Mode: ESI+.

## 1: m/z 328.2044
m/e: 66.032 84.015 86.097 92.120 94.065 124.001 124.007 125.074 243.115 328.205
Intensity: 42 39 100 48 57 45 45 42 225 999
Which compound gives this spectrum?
Low-mass fragments fit 94.065 C6H8N+, 86.097 C5H12N+. Formula candidates: C16H30N3O2S+ (score 0.10, explains 42%). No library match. RT = 229 s

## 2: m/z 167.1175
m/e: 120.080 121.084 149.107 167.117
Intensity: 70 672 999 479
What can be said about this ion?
C9H15N2O+; most likely C9H14N2O as [M+H]+. No structure assigned. Estimated probability 0.71. RT = 234 s.
Fragment ions: m/z 120.080 C8H10N+ (loss of CH5NO); m/z 149.107 C9H13N2+ (loss of H2O); m/z 167.117 precursor

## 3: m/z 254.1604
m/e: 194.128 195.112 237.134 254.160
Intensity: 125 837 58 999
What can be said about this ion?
[M+H]+ of C11H19N5O2; a weak lead is Verpacamide A, NC(N)=NCCCC1NC(=O)C2CCCN2C1=O or something close to it. Estimated probability 0.60. RT = 240 s.
Fragment ions: m/z 194.128 C10H16N3O+ (loss of CH4N2O); m/z 195.112 C10H15N2O2+ (loss of CH5N3); m/z 237.134 C11H17N4O2+ (loss of NH3); m/z 254.160 precursor
Candidates for C11H19N5O2 [M+H]+, with the chance of each: Verpacamide A, NC(N)=NCCCC1NC(=O)C2CCCN2C1=O 0.60; none of these 0.40

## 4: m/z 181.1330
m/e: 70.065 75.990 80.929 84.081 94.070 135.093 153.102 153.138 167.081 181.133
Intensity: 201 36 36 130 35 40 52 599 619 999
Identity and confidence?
Ion formula C10H17N2O+; adduct and structure open. Estimated probability 0.99. RT = 236 s.
Fragment ions: m/z 70.065 C4H8N+ (loss of C6H9NO); m/z 84.081 C5H10N+ (loss of C5H7NO); m/z 153.102 C8H13N2O+ (loss of C2H4); m/z 153.138 C9H17N2+ (loss of CO); m/z 181.133 precursor

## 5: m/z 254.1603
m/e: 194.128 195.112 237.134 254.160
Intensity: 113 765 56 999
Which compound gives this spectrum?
[M+H]+ of C11H19N5O2; a weak lead is Verpacamide A, NC(N)=NCCCC1NC(=O)C2CCCN2C1=O or something close to it. Estimated probability 0.60. RT = 237 s.
Fragment ions: m/z 194.128 C10H16N3O+ (loss of CH4N2O); m/z 195.112 C10H15N2O2+ (loss of CH5N3); m/z 237.134 C11H17N4O2+ (loss of NH3); m/z 254.160 precursor
Candidates for C11H19N5O2 [M+H]+, with the chance of each: Verpacamide A, NC(N)=NCCCC1NC(=O)C2CCCN2C1=O 0.60; none of these 0.40

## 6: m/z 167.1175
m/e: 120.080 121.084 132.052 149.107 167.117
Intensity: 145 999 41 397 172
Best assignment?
Tentative composition C9H15N2O+. Much of the strong signal is not assigned to this ion. RT = 231 s

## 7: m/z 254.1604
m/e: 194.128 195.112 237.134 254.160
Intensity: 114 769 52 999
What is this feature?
[M+H]+ of C11H19N5O2; a weak lead is Verpacamide A, NC(N)=NCCCC1NC(=O)C2CCCN2C1=O or something close to it. Estimated probability 0.60. RT = 238 s.
Fragment ions: m/z 194.128 C10H16N3O+ (loss of CH4N2O); m/z 195.112 C10H15N2O2+ (loss of CH5N3); m/z 237.134 C11H17N4O2+ (loss of NH3); m/z 254.160 precursor
Candidates for C11H19N5O2 [M+H]+, with the chance of each: Verpacamide A, NC(N)=NCCCC1NC(=O)C2CCCN2C1=O 0.60; none of these 0.40

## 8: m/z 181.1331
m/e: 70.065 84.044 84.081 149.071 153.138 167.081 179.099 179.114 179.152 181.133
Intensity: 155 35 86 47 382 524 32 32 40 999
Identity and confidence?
Ion formula C10H17N2O+; adduct and structure open. Estimated probability 0.99. RT = 239 s.
Fragment ions: m/z 70.065 C4H8N+ (loss of C6H9NO); m/z 84.044 C4H6NO+ (loss of C6H11N); m/z 84.081 C5H10N+ (loss of C5H7NO); m/z 153.138 C9H17N2+ (loss of CO); m/z 181.133 precursor

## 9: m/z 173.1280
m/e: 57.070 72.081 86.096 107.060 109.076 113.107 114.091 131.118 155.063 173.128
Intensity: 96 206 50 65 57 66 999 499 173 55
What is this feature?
Likely N-(4-acetamidobutyl)acetamide, CC(=O)NCCCCNC(C)=O (C8H16N2O2, [M+H]+). Estimated probability 0.76. RT = 236 s.
Fragment ions: m/z 57.070 C4H9+ (loss of C4H8N2O2); m/z 72.081 C4H10N+ (loss of C4H7NO2); m/z 86.096 C5H12N+ (loss of C3H5NO2); m/z 107.060 C6H7N2+ (loss of C2H10O2); m/z 109.076 C6H9N2+ (loss of C2H8O2); m/z 113.107 C6H13N2+ (loss of C2H4O2); m/z 114.091 C6H12NO+ (piece *CCCCNC(C)=O); m/z 131.118 C6H15N2O+ (loss of C2H2O); m/z 173.128 precursor
Candidates for C8H16N2O2 [M+H]+, with the chance of each: N-(4-acetamidobutyl)acetamide, CC(=O)NCCCCNC(C)=O 0.76; none of these 0.24

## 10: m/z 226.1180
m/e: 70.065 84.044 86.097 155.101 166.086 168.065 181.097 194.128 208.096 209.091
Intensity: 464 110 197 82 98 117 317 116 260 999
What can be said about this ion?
C10H16N3O3+; most likely C10H15N3O3 as [M+H]+. No structure assigned. Estimated probability 0.82. RT = 230 s.
Fragment ions: m/z 70.065 C4H8N+ (loss of C6H8N2O3); m/z 84.044 C4H6NO+ (loss of C6H10N2O2); m/z 86.097 C5H12N+ (loss of C5H4N2O3); m/z 166.086 C9H12NO2+ (loss of CH4N2O); m/z 168.065 C8H10NO3+ (loss of C2H6N2); m/z 181.097 C9H13N2O2+ (loss of CH3NO); m/z 209.091 C10H13N2O3+ (loss of NH3)
Candidates for C10H15N3O3 [M+H]+, with the chance of each: 5-oxo-N-(pyrrolidine-2-carbonyl)pyrrolidine-2-carboxamide, O=C1CCC(C(=O)NC(=O)C2CCCN2)N1 0.14; NC(=O)CCC1NC(=O)C2CCCN2C1=O (in silico) 0.03; none of these 0.83

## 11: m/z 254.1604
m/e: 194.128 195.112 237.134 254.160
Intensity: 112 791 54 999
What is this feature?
[M+H]+ of C11H19N5O2; a weak lead is Verpacamide A, NC(N)=NCCCC1NC(=O)C2CCCN2C1=O or something close to it. Estimated probability 0.60. RT = 235 s.
Fragment ions: m/z 194.128 C10H16N3O+ (loss of CH4N2O); m/z 195.112 C10H15N2O2+ (loss of CH5N3); m/z 237.134 C11H17N4O2+ (loss of NH3); m/z 254.160 precursor
Candidates for C11H19N5O2 [M+H]+, with the chance of each: Verpacamide A, NC(N)=NCCCC1NC(=O)C2CCCN2C1=O 0.60; none of these 0.40

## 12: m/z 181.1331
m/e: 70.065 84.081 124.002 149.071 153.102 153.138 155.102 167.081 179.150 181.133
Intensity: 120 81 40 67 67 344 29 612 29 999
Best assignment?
Ion formula C10H17N2O+; adduct and structure open. RT = 242 s

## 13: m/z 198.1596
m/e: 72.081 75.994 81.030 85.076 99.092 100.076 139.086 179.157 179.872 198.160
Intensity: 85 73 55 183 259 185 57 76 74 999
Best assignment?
Tentative composition C10H20N3O+. Estimated probability 0.59. RT = 230 s.
Fragment ions: m/z 72.081 C4H10N+ (loss of C6H10N2O); m/z 85.076 C4H9N2+ (loss of C6H11NO); m/z 99.092 C5H11N2+ (loss of C5H9NO); m/z 100.076 C5H10NO+ (loss of C5H10N2); m/z 139.086 C7H11N2O+ (loss of C3H9N); m/z 198.160 precursor
Candidates for C10H19N3O [M+H]+, with the chance of each: 2-piperazin-1-yl-1-pyrrolidin-1-ylethanone, O=C(CN1CCNCC1)N1CCCC1 0.22; none of these 0.78

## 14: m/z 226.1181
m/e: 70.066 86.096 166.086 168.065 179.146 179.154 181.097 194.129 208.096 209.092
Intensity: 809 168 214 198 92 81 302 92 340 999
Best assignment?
C10H16N3O3+; most likely C10H15N3O3 as [M+H]+. No structure assigned. Estimated probability 0.83. RT = 233 s.
Fragment ions: m/z 70.066 C4H8N+ (loss of C6H8N2O3); m/z 86.096 C5H12N+ (loss of C5H4N2O3); m/z 166.086 C9H12NO2+ (loss of CH4N2O); m/z 168.065 C8H10NO3+ (loss of C2H6N2); m/z 181.097 C9H13N2O2+ (loss of CH3NO); m/z 209.092 C10H13N2O3+ (loss of NH3)
Candidates for C10H15N3O3 [M+H]+, with the chance of each: 5-oxo-N-(pyrrolidine-2-carbonyl)pyrrolidine-2-carboxamide, O=C1CCC(C(=O)NC(=O)C2CCCN2)N1 0.14; NC(=O)CCC1NC(=O)C2CCCN2C1=O (in silico) 0.03; none of these 0.83

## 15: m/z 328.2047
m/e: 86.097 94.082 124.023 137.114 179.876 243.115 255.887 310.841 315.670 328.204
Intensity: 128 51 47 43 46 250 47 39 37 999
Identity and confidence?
Low-mass fragments fit 86.097 C5H12N+. Formula candidates: C16H30N3O2S+ (score 0.15, explains 37%). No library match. RT = 234 s

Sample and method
Study design: Untargeted comparative metabolomics of C. elegans wild type and hacl-1 alpha-oxidation mutants, including citronellic acid supplementation and cyclopropane-lipid-deficient bacterial diet. These runs are pooled samples used for MS/MS acquisition.
Run details: run type: pooled QC; method: positive ionization, MS/MS, C18 HPLC-HRMS
Data set: Comparative metabolomics with Metaboseek reveals functions of peroxisomal alpha-oxidation in C. elegans
Tags: metabolomics, C. elegans, alpha-oxidation, beta-oxidation, peroxisome, comparative
Accession: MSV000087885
